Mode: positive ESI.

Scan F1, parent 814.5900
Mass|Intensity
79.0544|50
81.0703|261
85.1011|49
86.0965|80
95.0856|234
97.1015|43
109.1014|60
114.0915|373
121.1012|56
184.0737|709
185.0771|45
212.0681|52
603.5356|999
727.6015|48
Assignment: By mass alone: 121.1012 C9H13+, 109.1014 C8H13+, 95.0856 C7H11+, 86.0965 C5H12N+, 81.0703 C6H9+, 79.0544 C6H7+. Formula: undetermined. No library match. Eluted at 1191 s.

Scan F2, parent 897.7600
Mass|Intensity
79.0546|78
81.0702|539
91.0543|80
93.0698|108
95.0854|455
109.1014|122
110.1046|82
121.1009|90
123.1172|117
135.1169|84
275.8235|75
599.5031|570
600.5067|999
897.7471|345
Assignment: By mass alone: 135.1169 C10H15+, 123.1172 C9H15+, 121.1009 C9H13+, 109.1014 C8H13+, 95.0854 C7H11+, 93.0698 C7H9+, 91.0543 C7H7+, 81.0702 C6H9+, 79.0546 C6H7+. Formula: undetermined. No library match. Eluted at 1208 s.

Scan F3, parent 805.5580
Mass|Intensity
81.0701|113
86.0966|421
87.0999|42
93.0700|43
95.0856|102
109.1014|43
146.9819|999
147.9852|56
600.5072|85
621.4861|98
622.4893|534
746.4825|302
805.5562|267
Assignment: Tentatively the lipid PC 36:4 (C44H80NO8P, [M+Na]+). The selected precursor is its M+1 isotope peak. Eluted at 1222 s.

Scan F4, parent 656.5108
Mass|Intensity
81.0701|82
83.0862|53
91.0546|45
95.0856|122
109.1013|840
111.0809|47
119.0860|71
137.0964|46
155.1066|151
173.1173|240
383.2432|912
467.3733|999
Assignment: Tentative composition C37H70NO8+. Eluted at 1245 s.
Annotated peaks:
- 81.0701: C6H9+
- 83.0862: C6H11+
- 91.0546: C7H7+
- 95.0856: C7H11+
- 109.1013: C8H13+
- 111.0809: C7H11O+
- 119.0860: C9H11+
- 137.0964: C9H13O+
- 155.1066: C9H15O2+
- 173.1173: C9H17O3+
- 383.2432: C21H35O6+
- 467.3733: C28H51O5+

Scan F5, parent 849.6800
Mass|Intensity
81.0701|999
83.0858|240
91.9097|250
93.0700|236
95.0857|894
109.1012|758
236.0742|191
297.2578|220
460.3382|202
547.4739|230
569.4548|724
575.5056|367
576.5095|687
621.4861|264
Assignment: By mass alone: 109.1012 C8H13+, 95.0857 C7H11+, 93.0700 C7H9+, 83.0858 C6H11+, 81.0701 C6H9+. Formula: undetermined. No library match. Eluted at 1248 s.

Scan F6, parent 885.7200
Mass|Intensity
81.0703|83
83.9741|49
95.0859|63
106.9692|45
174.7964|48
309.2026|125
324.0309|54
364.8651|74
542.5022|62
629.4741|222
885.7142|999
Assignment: Ion C53H98NaO8+, likely [M+Na]+ of C53H98O8; structure open. Likely class: Glycerolipids. Another ion of the same compound would help confirm this. Eluted at 1268 s.
Annotated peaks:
- 81.0703: C6H9+
- 95.0859: C7H11+
- 309.2026: C16H30NaO4+
- 629.4741: C37H66NaO6+
- 885.7142: C53H98NaO8+ (precursor)

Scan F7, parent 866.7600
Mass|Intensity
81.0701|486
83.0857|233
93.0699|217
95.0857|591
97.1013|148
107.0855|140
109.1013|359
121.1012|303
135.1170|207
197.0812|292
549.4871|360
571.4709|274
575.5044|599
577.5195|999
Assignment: By mass alone: 135.1170 C10H15+, 121.1012 C9H13+, 109.1013 C8H13+, 107.0855 C8H11+, 97.1013 C7H13+, 95.0857 C7H11+, 93.0699 C7H9+, 83.0857 C6H11+, 81.0701 C6H9+. Formula: undetermined. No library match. Eluted at 1272 s.

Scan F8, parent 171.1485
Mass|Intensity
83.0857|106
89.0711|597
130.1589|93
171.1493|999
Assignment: Ion C9H19N2O+, likely [M+H]+ of C9H18N2O; structure open. Eluted at 1282 s.
Annotated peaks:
- 83.0857: C6H11+
- 89.0711: C3H9N2O+
- 171.1493: C9H19N2O+ (precursor)

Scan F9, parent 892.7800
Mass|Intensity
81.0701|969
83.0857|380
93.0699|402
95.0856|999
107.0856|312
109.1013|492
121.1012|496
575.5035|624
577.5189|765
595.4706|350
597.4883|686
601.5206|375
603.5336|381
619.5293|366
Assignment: By mass alone: 121.1012 C9H13+, 109.1013 C8H13+, 107.0856 C8H11+, 95.0856 C7H11+, 93.0699 C7H9+, 83.0857 C6H11+, 81.0701 C6H9+. Formula: undetermined. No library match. Eluted at 1286 s.

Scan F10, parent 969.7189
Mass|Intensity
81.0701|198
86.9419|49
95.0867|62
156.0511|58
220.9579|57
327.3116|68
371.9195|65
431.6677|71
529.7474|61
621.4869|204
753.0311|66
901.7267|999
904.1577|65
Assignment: By mass alone: 95.0867 C7H11+, 81.0701 C6H9+. Formula: undetermined. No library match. Eluted at 1291 s.

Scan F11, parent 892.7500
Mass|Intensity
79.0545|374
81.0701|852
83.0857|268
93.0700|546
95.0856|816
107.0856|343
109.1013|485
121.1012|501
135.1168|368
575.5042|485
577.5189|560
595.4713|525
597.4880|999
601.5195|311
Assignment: By mass alone: 135.1168 C10H15+, 121.1012 C9H13+, 109.1013 C8H13+, 107.0856 C8H11+, 95.0856 C7H11+, 93.0700 C7H9+, 83.0857 C6H11+, 81.0701 C6H9+, 79.0545 C6H7+. Formula: undetermined. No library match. Eluted at 1299 s.

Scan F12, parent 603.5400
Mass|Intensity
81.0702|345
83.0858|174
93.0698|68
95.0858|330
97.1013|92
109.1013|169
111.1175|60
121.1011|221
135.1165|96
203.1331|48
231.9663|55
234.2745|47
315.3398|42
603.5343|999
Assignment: Ion C39H71O4+, likely [M+H-H2O]+ of C39H72O5; structure open. Likely class: Glycerolipids. Eluted at 1321 s.
Annotated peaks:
- 81.0702: C6H9+
- 83.0858: C6H11+
- 93.0698: C7H9+
- 95.0858: C7H11+
- 97.1013: C7H13+
- 109.1013: C8H13+
- 111.1175: C8H15+
- 121.1011: C9H13+
- 135.1165: C10H15+
- 603.5343: C39H71O4+ (precursor)

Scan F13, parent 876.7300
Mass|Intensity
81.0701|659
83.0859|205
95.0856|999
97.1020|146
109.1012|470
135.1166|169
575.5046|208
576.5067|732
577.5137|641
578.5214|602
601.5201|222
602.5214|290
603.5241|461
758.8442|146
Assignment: Tentative composition C53H98NO8+. This spectrum alone may not be enough to confirm it. Eluted at 1329 s.
Annotated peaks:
- 81.0701: C6H9+
- 83.0859: C6H11+
- 95.0856: C7H11+
- 97.1020: C7H13+
- 109.1012: C8H13+
- 135.1166: C10H15+
- 575.5046: C37H67O4+
- 601.5201: C39H69O4+

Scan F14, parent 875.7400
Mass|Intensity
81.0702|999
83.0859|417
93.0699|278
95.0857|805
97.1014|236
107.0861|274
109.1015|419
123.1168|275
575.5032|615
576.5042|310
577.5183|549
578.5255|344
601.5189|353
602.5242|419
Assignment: By mass alone: 123.1168 C9H15+, 109.1015 C8H13+, 107.0861 C8H11+, 97.1014 C7H13+, 95.0857 C7H11+, 93.0699 C7H9+, 83.0859 C6H11+, 81.0702 C6H9+. Formula: undetermined. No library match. Eluted at 1339 s.

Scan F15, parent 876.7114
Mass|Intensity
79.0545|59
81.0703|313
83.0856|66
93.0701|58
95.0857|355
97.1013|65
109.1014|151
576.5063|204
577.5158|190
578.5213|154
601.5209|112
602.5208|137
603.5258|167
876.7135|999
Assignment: Tentative composition C55H96NaO6+. Eluted at 1358 s.

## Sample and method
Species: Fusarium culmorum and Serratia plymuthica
MS platform: Q-Exactive
Preparation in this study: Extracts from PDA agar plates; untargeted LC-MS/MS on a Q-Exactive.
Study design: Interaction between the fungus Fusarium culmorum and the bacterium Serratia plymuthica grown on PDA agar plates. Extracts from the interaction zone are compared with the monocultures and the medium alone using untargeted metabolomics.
Treatment: co-culture interaction zone
Medium: PDA agar
Title: Fusarium - Serratia Interaction
Tags: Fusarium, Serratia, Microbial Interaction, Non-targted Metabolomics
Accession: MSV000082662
